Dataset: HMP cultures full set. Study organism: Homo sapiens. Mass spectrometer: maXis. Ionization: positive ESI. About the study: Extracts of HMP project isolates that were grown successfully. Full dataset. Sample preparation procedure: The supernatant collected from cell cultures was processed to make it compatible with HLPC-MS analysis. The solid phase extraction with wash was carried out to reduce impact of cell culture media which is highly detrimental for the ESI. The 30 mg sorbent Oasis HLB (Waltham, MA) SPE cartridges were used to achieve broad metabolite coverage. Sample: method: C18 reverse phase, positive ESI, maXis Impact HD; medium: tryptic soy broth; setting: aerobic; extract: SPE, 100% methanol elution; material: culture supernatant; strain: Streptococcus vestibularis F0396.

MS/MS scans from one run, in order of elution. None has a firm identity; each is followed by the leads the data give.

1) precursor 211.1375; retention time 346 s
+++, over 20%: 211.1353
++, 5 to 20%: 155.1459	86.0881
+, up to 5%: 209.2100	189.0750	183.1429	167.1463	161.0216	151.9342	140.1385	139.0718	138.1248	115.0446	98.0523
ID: Neutral losses: CO to 183.1429, CO2 to 167.1463.

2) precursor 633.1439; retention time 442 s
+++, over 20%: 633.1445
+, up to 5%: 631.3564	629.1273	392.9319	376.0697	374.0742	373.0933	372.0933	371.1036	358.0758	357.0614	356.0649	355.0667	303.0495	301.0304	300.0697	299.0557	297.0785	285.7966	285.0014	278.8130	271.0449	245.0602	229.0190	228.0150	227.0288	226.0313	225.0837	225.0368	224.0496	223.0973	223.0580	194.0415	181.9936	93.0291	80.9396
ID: Tentative composition C27H30NaO16+.
Candidates for C27H30O16 [M+Na]+, with the chance of each: Rhodiosin, CC1OC(Oc2cc(O)c3c(=O)c(O)c(-c4ccc(O)cc4)oc3c2O)C(O)C(OC2OC(CO)C(O)C(O)C2O)C1O: 0.14; something else: 0.86

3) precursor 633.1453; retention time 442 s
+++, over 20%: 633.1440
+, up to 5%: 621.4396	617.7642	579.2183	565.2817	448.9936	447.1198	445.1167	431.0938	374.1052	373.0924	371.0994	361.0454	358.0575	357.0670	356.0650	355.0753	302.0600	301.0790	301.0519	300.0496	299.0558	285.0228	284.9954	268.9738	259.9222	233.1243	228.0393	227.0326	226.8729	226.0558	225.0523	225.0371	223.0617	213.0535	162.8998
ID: Tentative composition C27H30NaO16+. Another ion of the same compound would help confirm this.

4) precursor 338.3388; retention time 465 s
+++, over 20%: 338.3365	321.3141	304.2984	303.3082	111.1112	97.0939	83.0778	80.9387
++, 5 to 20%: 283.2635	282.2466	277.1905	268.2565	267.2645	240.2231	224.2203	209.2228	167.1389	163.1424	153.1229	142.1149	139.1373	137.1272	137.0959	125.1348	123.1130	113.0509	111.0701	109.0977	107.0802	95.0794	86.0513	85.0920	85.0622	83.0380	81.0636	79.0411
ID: By mass alone: 107.0802 C3H11N2O2+.

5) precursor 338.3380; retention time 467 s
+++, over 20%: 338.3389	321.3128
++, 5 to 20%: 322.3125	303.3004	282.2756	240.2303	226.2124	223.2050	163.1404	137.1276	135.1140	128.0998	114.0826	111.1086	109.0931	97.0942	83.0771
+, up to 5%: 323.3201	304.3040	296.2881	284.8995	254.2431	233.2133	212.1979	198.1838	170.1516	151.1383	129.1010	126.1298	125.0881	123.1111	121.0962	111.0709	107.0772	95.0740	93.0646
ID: Neutral losses: H2O + NH3 to 303.3004, C4H8 to 282.2756. By mass alone: 121.0962 C4H13N2O2+.

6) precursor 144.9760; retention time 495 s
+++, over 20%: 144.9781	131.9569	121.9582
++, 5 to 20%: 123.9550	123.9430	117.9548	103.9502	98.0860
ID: Reads as inorganic or metal-containing ion.

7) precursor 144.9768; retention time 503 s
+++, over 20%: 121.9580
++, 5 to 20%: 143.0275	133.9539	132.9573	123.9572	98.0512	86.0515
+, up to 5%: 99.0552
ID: Reads as inorganic or metal-containing ion. This scan alone may not settle the call.

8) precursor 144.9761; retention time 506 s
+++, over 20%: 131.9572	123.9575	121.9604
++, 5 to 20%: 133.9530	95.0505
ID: Reads as inorganic or metal-containing ion.

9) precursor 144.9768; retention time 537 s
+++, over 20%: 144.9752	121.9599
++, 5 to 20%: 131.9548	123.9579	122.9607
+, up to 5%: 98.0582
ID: Reads as inorganic or metal-containing ion.

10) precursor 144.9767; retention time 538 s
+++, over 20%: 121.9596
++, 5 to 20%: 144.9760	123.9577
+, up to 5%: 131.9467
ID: Reads as inorganic or metal-containing ion. This scan alone may not settle the call.

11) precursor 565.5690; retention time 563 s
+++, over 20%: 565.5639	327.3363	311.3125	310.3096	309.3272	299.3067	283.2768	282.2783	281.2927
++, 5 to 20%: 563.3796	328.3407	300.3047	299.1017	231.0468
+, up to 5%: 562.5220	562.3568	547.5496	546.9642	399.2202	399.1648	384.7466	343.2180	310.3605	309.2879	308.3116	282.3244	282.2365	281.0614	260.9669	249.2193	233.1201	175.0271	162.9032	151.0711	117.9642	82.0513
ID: [M+H]+ of C36H72N2O2; probably N-[2-(hexadecanoylamino)ethyl]octadecanamide, CCCCCCCCCCCCCCCCCC(=O)NCCNC(=O)CCCCCCCCCCCCCCC or a near isomer.
Candidates for C36H72N2O2 [M+H]+, with the chance of each: N-[2-(hexadecanoylamino)ethyl]octadecanamide, CCCCCCCCCCCCCCCCCC(=O)NCCNC(=O)CCCCCCCCCCCCCCC: 0.71; something else: 0.29

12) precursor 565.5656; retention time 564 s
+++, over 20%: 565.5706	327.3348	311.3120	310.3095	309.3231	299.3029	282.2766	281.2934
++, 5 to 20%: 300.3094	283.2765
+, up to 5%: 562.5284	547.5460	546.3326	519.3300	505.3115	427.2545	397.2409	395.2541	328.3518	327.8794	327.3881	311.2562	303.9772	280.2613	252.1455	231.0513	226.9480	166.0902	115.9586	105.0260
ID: Formula candidates: C36H73N2O2+ (score 0.42, explains 58%).

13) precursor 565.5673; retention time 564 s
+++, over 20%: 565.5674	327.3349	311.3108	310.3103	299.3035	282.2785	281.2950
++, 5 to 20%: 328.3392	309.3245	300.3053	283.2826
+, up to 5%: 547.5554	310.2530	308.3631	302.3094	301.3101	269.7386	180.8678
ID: Assigned ions: 327.3349 C20H43N2O+, 310.3103 C20H40NO+, 299.3035 C18H39N2O+, 282.2785 C18H36NO+. [M+H]+ of C36H72N2O2; probably N-[2-(hexadecanoylamino)ethyl]octadecanamide, CCCCCCCCCCCCCCCCCC(=O)NCCNC(=O)CCCCCCCCCCCCCCC or a near isomer.
Candidates for C36H72N2O2 [M+H]+, with the chance of each: N-[2-(hexadecanoylamino)ethyl]octadecanamide, CCCCCCCCCCCCCCCCCC(=O)NCCNC(=O)CCCCCCCCCCCCCCC: 0.72; something else: 0.28

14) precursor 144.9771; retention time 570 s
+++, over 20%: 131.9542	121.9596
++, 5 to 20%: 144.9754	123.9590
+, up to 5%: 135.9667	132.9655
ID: Reads as inorganic or metal-containing ion.

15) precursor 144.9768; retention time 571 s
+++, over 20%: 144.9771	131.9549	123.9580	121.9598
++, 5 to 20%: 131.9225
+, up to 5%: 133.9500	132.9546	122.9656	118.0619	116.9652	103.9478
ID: Reads as inorganic or metal-containing ion.

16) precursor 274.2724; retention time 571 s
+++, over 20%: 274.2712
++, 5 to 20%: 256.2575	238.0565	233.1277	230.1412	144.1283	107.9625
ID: Tentative composition C16H36NO2+. This scan alone may not settle the call.
